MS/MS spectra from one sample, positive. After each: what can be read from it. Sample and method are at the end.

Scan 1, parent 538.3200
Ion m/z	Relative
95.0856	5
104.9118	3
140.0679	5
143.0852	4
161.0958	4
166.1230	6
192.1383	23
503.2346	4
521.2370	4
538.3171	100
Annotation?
Small ions: 143.0852 C11H11+, 95.0856 C7H11+. tR 7.2 min.

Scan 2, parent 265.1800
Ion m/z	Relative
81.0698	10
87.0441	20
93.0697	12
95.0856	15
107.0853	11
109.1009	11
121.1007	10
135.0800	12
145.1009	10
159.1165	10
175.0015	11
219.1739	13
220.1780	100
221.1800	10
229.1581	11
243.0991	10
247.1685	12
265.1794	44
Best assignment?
Composition C16H25O3+; not identified further. Estimated probability 0.99. tR 7.3 min.
Peak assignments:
265.1794: C16H25O3+ precursor
247.1685: C16H23O2+ loss of H2O
229.1581: C16H21O+ loss of 2 H2O
219.1739: C15H23O+ loss of CH2O2
159.1165: C12H15+
145.1009: C11H13+
135.0800: C9H11O+
121.1007: C9H13+
109.1009: C8H13+
107.0853: C8H11+
95.0856: C7H11+
93.0697: C7H9+
87.0441: C4H7O2+
81.0698: C6H9+

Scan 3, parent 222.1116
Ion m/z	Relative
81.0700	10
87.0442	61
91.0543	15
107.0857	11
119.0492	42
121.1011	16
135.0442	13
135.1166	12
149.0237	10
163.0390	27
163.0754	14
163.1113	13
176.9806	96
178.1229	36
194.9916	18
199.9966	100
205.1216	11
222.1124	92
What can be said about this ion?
Best ion formula, uncertain: C12H16NO3+. Estimated probability 0.79. tR 7.3 min.
Peak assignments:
222.1124: C12H16NO3+ precursor
178.1229: C11H16NO+ loss of CO2
163.1113: C11H15O+ loss of CHNO2
163.0754: C10H11O2+ loss of C2H5NO
163.0390: C9H7O3+ loss of C3H9N
149.0237: C8H5O3+ loss of C4H11N
135.1166: C10H15+ loss of C2HNO3
135.0442: C8H7O2+ loss of C4H9NO
121.1011: C9H13+
119.0492: C8H7O+
107.0857: C8H11+
91.0543: C7H7+
87.0442: C4H7O2+
81.0700: C6H9+

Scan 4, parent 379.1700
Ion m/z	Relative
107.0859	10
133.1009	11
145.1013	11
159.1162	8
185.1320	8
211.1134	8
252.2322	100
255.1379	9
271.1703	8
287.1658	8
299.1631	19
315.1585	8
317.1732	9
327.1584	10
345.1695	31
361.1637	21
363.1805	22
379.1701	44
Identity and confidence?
Small ions: 145.1013 C11H13+, 133.1009 C10H13+, 107.0859 C8H11+. tR 7.3 min.

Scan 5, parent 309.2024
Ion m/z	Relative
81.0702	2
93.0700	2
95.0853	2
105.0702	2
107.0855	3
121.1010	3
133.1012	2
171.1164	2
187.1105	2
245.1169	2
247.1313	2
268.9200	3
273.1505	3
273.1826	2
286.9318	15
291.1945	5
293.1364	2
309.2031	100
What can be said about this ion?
Precursor loses 2 H2O to 273.1826. Small ions: 107.0855 C8H11+, 105.0702 C8H9+, 95.0853 C7H11+, 93.0700 C7H9+, 81.0702 C6H9+. tR 7.3 min.

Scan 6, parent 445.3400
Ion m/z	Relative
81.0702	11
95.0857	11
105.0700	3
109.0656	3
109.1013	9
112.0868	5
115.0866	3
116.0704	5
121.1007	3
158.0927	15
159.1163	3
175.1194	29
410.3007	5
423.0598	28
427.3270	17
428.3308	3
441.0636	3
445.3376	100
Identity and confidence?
Small ions: 159.1163 C12H15+, 121.1007 C9H13+, 116.0704 C5H10NO2+, 115.0866 C5H11N2O+, 109.1013 C8H13+, 109.0656 C7H9O+, 105.0700 C8H9+, 95.0857 C7H11+, 81.0702 C6H9+. tR 7.3 min.

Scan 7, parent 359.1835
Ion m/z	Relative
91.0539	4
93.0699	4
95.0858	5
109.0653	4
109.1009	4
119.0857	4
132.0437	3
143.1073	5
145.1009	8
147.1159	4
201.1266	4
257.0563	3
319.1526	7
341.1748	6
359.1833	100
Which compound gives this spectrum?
Best ion formula, uncertain: C21H27O5+. A better scan would help confirm this. Estimated probability 0.83. tR 7.3 min.
Peak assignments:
359.1833: C21H27O5+ precursor
341.1748: C21H25O4+ loss of H2O
319.1526: C18H23O5+ loss of C3H4
201.1266: C14H17O+
147.1159: C11H15+
145.1009: C11H13+
143.1073: C8H15O2+
119.0857: C9H11+
109.1009: C8H13+
109.0653: C7H9O+
95.0858: C7H11+
93.0699: C7H9+
91.0539: C7H7+
Structure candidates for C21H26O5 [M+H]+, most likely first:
C=C1OCC2=C1CCC1(C)C2CC2OC23C(O)C2(C(C)C)OC2C2OC213: 13%
CC(C)C12OC1C1OC13C1(C)CCC4=C(COC4=O)C1CC1OC13C2C: 6%
CC1CC2(C)C(CC3OC34C(=O)C(C(C)C)CC3OC324)C2=C1C(=O)OC2: 5%
CC(C)C12OC1C1OC13C1(C)CCC4=C(COC4=O)C1CC1CC13C2O: 3%
not listed: 73%

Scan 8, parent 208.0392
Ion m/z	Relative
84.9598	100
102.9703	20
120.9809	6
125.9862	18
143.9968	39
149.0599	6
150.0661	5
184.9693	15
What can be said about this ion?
Reads as inorganic or metal-containing ion. Estimated probability 0.80. tR 7.3 min.

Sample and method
Source given for the study: environmental samples
MS platform: Q Exactive
Preparation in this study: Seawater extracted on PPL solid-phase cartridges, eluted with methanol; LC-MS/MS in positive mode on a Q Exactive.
Material: seawater dissolved organic matter
Extract: PPL solid-phase extraction
Method: positive mode
Dataset: Marine DOM Hawaii K-Bay Survey
